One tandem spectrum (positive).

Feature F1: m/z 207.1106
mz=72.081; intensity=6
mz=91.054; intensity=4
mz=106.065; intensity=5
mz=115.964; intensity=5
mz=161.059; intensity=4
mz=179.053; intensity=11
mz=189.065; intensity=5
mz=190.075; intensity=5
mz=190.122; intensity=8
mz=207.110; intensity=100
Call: Composition C9H16N2NaO2+; not identified further. Another ion of the same compound would help confirm this. Elutes at 0.8 min.

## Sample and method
Listed for the study as a whole: Homo sapiens, Solanum lycopersicum
Instrument: Q Exactive
Study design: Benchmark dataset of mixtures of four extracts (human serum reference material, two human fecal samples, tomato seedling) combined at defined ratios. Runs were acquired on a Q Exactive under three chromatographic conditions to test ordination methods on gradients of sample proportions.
Sample: method: C18-polar chromatography, positive mode, Q Exactive; extract: 70/30 methanol/water, SPE; material: mixture of extracts; group: mixture percent fecal 1_fecal 2_tomato_serum: 0_75_0_25
Dataset: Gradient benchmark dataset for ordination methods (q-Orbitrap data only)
Tags: non-targeted LC-MS/MS, metabolomics, Benchmarking dataset, Gradient benchmarking dataset
